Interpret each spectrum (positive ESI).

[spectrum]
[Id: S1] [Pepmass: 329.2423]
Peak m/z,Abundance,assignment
145.099,100,C11H13+ (loss of C9H21NaO2)
133.098,99,
131.083,92,
119.084,89,
107.083,89,
175.145,83,
173.128,76,
329.242,75,C20H34NaO2+ (precursor)
105.069,74,C8H9+
159.112,73,
Tentative composition C20H34NaO2+. The call may need more than this one scan. (p = 0.52). Observed at 10.8 min.

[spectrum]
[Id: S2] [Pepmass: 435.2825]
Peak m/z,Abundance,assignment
169.024,100,C4H10O5P+
112.998,87,CH6O4P+
170.028,10,
109.099,7,
339.289,4,C21H39O3+ (loss of CH5O3P)
151.078,4,
252.088,4,
135.115,3,
238.059,3,
149.129,3,
C22H44O6P+; most likely C22H43O6P as [M+H]+. No structure assigned. A better scan would help confirm this. (p = 0.76). Observed at 10.6 min.
Ranked candidates for C22H43O6P [M+H]+: CCCCCCCCC=CCCCCCCC=COCC(O)COP(=O)(O)OC (in silico) 0.11; not listed 0.89

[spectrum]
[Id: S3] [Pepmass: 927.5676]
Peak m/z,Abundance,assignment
475.279,100,
476.281,39,
473.265,21,
477.285,9,
341.303,7,C21H41O3+
495.244,6,
474.265,6,
597.193,5,
134.980,5,
199.069,4,
Tentative composition C44H90NaO14P2+. Likely class: Glycerophospholipids. (p = 0.88). Observed at 10.8 min.

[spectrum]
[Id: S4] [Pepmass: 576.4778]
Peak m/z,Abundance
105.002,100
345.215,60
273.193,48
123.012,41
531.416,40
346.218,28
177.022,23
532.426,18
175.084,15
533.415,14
Precursor loses C2H7N to 531.416. Observed at 13.4 min.

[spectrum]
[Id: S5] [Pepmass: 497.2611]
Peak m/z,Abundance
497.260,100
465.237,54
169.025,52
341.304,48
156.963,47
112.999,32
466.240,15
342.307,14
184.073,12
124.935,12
No annotation. Observed at 10.9 min.

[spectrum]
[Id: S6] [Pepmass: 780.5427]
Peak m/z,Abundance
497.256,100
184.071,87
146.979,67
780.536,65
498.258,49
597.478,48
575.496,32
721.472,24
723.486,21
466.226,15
Not annotated. Observed at 11.0 min.

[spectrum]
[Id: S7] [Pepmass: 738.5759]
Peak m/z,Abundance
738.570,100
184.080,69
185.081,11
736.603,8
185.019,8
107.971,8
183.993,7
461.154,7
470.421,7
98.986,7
Candidate ion formulas, none certain: C43H81NO6P+ (69% of fragment height). Observed at 12.7 min.

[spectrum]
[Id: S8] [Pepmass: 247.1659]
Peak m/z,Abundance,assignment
124.087,100,C6H10N3+ (loss of C6H9N3)
148.086,37,C8H10N3+ (loss of C4H9N3)
165.113,11,C8H13N4+ (loss of C4H6N2)
107.059,10,C6H7N2+ (loss of C6H12N4)
125.090,9,
166.115,4,
189.114,3,
206.141,2,
Tentative composition C12H19N6+. (p = 0.74). Observed at 16.3 min.

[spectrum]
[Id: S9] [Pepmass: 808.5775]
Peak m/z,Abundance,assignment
146.981,100,
808.579,62,C46H83NO8P+ (precursor)
184.072,52,C5H15NO4P+
749.505,49,C43H74O8P+ (loss of C3H9N)
625.518,46,
623.497,32,
601.515,30,C39H69O4+
747.489,29,
627.519,28,
626.510,24,
Tentative composition C46H83NO8P+. Likely class: Glycerophospholipids. (p = 0.59). Observed at 11.6 min.

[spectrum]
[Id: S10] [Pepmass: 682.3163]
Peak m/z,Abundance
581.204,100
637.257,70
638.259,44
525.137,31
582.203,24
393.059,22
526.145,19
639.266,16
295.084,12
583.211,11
Precursor loses C2H7N to 637.257. Observed at 11.8 min.

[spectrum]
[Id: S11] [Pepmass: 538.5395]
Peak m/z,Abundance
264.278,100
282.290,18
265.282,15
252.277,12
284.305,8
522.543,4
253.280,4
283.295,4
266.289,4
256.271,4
Tentative composition C34H69N2O2+. What was isolated is the M+1 isotope of that ion. (p = 0.59). Observed at 13.9 min.

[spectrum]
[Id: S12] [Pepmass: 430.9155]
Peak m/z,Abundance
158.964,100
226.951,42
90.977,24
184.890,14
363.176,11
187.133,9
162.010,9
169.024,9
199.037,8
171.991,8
Likely inorganic or metal-containing ion. A better scan would help confirm this. (p = 0.75). Observed at 16.3 min.

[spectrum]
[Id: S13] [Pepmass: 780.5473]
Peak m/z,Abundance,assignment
184.071,100,
146.981,54,C2H5NaO4P+
597.483,42,
721.476,41,C39H71NaO8P+ (loss of C3H9N)
497.258,39,C24H43NaO7P+
577.518,29,
599.493,26,
777.562,23,
780.547,21,C42H80NNaO8P+ (precursor)
498.259,20,C23H42NNaO7P+
Tentative composition C42H80NNaO8P+. Likely class: Glycerophospholipids. (p = 0.89). Observed at 11.6 min.

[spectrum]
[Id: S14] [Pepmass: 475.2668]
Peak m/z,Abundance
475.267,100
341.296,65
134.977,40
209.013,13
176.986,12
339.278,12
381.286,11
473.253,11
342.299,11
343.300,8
No annotation. Observed at 10.9 min.

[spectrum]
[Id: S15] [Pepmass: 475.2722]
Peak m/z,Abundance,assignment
475.272,100,C21H39N4O8+ (precursor)
341.299,50,
134.980,33,
209.015,23,
473.255,15,
381.285,11,
342.303,10,
339.284,10,
112.997,8,C3HN2O3+
443.247,7,C20H35N4O7+ (loss of CH4O)
Tentative composition C21H39N4O8+. The call may need more than this one scan. (p = 0.55). Observed at 10.8 min.

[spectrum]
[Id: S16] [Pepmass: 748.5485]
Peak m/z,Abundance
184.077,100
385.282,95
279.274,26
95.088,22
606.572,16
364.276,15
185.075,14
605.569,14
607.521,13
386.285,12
Tentative composition C40H79NO9P+. Observed at 13.1 min.

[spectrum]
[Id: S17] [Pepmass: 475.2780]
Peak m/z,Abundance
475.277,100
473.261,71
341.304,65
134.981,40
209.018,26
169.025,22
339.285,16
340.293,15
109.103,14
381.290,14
C22H45NaO7P+; most likely C22H45O7P as [M+Na]+. No structure assigned. Observed at 10.7 min.

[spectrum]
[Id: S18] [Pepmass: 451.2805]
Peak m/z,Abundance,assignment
169.025,100,C4H10O5P+
339.287,77,C21H39O3+ (loss of CH5O4P)
112.999,66,CH6O4P+
341.303,42,C21H41O3+ (loss of CH3O4P)
187.036,13,
340.290,12,
342.307,7,
121.102,6,C9H13+
170.029,6,
109.101,5,C8H13+
[M+H]+ of C22H43O7P; a weak lead is CCCCCCCCC=CCCCCCCCC(=O)OCC(O)COP(=O)(O)OC or something close to it. Likely class: Glycerophospholipids. (p = 0.50). Observed at 10.6 min.
Ranked candidates for C22H43O7P [M+H]+: CCCCCCCCC=CCCCCCCCC(=O)OCC(O)COP(=O)(O)OC 0.50; CCCCCCCCC=CCCCCCCCC(=O)OC(CO)COP(=O)(O)OC 0.08; not listed 0.42

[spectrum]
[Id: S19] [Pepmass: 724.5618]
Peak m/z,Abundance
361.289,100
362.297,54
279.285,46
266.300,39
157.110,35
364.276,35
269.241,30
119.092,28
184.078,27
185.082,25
No annotation. Observed at 13.2 min.

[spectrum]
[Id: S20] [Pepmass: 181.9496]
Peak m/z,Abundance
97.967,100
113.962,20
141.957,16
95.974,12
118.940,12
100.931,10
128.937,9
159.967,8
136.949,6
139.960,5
Likely inorganic or metal-containing ion. (p = 0.80). Observed at 17.0 min.

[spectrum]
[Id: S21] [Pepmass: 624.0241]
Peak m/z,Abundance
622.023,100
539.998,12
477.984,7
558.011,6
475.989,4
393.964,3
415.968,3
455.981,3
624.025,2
Likely inorganic or metal-containing ion. A better scan would help confirm this. (p = 0.70). Observed at 12.2 min.

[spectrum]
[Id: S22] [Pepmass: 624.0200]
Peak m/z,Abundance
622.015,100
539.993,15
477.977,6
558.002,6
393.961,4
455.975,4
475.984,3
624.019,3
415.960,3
Likely inorganic or metal-containing ion. (p = 0.80). Observed at 11.1 min.

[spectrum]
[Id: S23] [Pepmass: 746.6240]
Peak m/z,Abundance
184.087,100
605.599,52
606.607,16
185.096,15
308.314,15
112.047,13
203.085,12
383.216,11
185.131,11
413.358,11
Precursor loses C2H8NO4P to 605.599. Observed at 12.5 min.

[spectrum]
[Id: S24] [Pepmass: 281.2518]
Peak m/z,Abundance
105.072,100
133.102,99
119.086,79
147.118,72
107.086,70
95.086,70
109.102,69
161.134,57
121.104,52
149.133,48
Unassigned. Observed at 11.0 min.

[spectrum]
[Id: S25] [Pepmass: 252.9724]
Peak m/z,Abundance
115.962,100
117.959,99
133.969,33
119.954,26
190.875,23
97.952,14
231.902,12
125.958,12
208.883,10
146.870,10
Likely inorganic or metal-containing ion. (p = 0.80). Observed at 16.3 min.

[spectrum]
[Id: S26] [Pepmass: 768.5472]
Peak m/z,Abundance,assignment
184.071,100,
627.529,41,C41H71O4+ (loss of C2H8NO4P)
628.537,28,C37H75NO4P+ (loss of C6H4O4)
341.294,21,
625.520,21,C41H69O4+ (loss of C2H10NO4P)
766.543,18,
597.478,16,C32H70O7P+ (loss of C11H9NO)
242.852,14,
95.086,14,C7H11+
189.165,14,
Tentative composition C43H79NO8P+. (p = 0.61). Observed at 13.5 min.

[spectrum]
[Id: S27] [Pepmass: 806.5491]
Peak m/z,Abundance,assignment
475.266,100,
146.978,42,
184.068,32,
623.492,27,
806.547,24,C42H81NO11P+ (precursor)
473.219,23,
479.236,23,C22H40O9P+
625.492,19,C37H70O5P+ (loss of C5H11NO6)
498.249,19,
476.267,18,
Tentative composition C42H81NO11P+. A better scan would help confirm this. (p = 0.55). Observed at 11.1 min.

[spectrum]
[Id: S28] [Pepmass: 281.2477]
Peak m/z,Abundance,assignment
109.101,100,C8H13+ (loss of C10H20O2)
133.101,96,C10H13+ (loss of C8H20O2)
105.070,94,C8H9+ (loss of C10H24O2)
147.117,88,
245.225,71,C18H29+ (loss of 2 H2O)
149.023,71,
119.085,61,C9H11+ (loss of C9H22O2)
107.085,58,C8H11+ (loss of C10H22O2)
121.101,55,C9H13+ (loss of C9H20O2)
149.132,48,C11H17+ (loss of C7H16O2)
The ion is C18H33O2+. A better scan would help confirm this. (p = 0.98). Observed at 11.0 min.

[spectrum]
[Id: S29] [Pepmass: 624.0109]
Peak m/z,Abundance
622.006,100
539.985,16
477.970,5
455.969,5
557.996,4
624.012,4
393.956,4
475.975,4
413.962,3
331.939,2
Likely inorganic or metal-containing ion. (p = 0.80). Observed at 11.7 min.

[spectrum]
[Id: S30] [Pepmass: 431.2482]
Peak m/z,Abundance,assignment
169.023,100,C6H5N2O4+
112.998,67,C3HN2O3+
151.075,18,C9H11O2+
191.107,10,C12H15O2+
205.112,9,
215.183,8,
123.043,7,C7H7O2+
347.836,7,
96.092,7,
205.086,7,
Tentative composition C19H35N4O7+. The call may need more than this one scan. (p = 0.66). Observed at 10.6 min.

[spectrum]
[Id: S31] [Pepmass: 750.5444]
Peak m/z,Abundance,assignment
387.291,100,
184.073,35,C5H15NO4P+
361.277,30,
362.281,22,
364.267,21,
279.272,20,
385.279,19,
163.115,18,
386.278,16,C21H41NO3P+
611.557,16,
C43H77NO7P+; most likely C43H76NO7P as [M+H]+. No structure assigned. Likely class: Glycerophospholipids. (p = 0.76). Observed at 13.4 min.

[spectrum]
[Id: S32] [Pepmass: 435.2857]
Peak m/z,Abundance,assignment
169.026,100,C4H10O5P+
112.999,86,CH6O4P+
170.029,12,
139.011,8,
171.031,7,
127.990,6,
200.956,5,
141.985,5,
257.183,5,
293.252,5,
C22H44O6P+; most likely C22H43O6P as [M+H]+. No structure assigned. A better scan would help confirm this. (p = 0.91). Observed at 12.0 min.
Ranked candidates for C22H43O6P [M+H]+: CCCCCCCCC=CCCCCCCC=COCC(O)COP(=O)(O)OC (in silico) 0.13; not listed 0.87

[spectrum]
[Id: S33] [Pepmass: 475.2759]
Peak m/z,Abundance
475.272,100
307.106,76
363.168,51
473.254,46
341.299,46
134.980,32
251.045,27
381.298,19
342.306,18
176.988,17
Tentative composition C22H45NaO7P+. A better scan would help confirm this. Observed at 11.9 min.

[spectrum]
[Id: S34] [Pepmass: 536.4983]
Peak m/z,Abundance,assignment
262.251,100,C18H32N+
264.266,32,C18H34N+
280.259,22,
381.797,17,
250.245,11,
262.016,9,
263.253,9,
534.489,8,
281.266,8,
284.289,7,
C34H66NO3+; most likely C34H65NO3 as [M+H]+. No structure assigned. (p = 0.76). Observed at 13.5 min.

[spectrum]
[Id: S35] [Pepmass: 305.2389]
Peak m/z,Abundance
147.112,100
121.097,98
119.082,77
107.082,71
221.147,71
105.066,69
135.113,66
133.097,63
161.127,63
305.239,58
Unassigned. Observed at 10.9 min.

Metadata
Species: Homo sapiens
Instrument: maXis
Sample metadata: method: aqueous extract, maXis; material: gastrointestinal mucosal biopsy or stool
Data set: Human dataset
